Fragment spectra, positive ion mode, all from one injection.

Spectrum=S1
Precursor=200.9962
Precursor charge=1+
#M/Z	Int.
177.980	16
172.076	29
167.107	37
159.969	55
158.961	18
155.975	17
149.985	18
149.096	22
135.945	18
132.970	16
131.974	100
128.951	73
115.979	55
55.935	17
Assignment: Likely inorganic or metal-containing ion. Confidence 0.80. It comes off at 2.9 min.

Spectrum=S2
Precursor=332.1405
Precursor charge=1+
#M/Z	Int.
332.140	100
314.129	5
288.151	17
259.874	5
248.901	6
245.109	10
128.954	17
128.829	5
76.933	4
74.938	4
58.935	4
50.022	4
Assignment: Likely formula C17H18FN3O3 ([M+H]+, ion C17H19FN3O3+). It comes off at 3.0 min.

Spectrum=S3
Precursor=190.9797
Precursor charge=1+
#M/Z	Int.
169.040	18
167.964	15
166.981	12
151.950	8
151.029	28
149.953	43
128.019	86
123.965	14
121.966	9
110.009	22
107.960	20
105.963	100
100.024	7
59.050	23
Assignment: No formula scored well. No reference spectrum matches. It comes off at 2.8 min.

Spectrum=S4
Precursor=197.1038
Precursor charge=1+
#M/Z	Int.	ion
179.093	65	C8H11N4O+
155.093	52	C6H11N4O+
153.114	47	C7H13N4+
151.098	100	C7H11N4+
138.103	38	C7H12N3+
137.083	50	C6H9N4+
113.082	42	C4H9N4+
112.087	42	C5H10N3+
111.092	24	C6H11N2+
110.071	95	C5H8N3+
98.071	27	C4H8N3+
85.076	39	C4H9N2+
70.065	24	C4H8N+
62.982	32
Assignment: Tentative composition C8H13N4O2+. Confidence 0.72. It comes off at 7.5 min.

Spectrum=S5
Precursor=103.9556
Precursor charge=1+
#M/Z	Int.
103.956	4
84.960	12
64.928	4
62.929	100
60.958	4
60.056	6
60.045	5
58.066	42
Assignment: No formula scored well. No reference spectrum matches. It comes off at 2.6 min.

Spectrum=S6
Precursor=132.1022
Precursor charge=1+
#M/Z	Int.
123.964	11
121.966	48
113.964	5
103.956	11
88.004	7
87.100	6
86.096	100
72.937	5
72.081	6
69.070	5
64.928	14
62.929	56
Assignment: Likely formula C6H13NO2 ([M+H]+, ion C6H14NO2+). Some main peaks are unassigned, so the spectrum may be mixed. It comes off at 3.1 min.

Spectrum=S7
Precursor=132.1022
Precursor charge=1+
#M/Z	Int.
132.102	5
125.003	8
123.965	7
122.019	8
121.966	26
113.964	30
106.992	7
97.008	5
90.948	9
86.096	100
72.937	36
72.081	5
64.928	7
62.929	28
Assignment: Likely formula C6H13NO2 ([M+H]+, ion C6H14NO2+). Some main peaks are unassigned, so the spectrum may be mixed. It comes off at 0.8 min.

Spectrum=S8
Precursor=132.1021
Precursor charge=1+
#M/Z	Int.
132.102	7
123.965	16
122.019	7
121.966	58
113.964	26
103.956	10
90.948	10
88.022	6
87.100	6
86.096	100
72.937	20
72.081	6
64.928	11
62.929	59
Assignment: Likely formula C6H13NO2 ([M+H]+, ion C6H14NO2+). Some main peaks are unassigned, so the spectrum may be mixed. It comes off at 2.3 min.

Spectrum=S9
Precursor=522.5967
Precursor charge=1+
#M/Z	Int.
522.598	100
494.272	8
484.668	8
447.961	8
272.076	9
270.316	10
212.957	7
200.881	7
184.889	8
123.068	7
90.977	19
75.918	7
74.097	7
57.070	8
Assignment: Tentative composition C36H76N+. This scan alone may not settle the call. It comes off at 7.1 min.

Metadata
Organism: Homo sapiens
Instrument: Q Exactive
Preparation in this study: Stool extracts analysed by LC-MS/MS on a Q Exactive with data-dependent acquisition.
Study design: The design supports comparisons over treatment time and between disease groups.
This injection: material: feces; time: week 6; clinical group: inflammatory bowel disease
Dataset: Untargeted Metabolomics Samples UCSD
Repository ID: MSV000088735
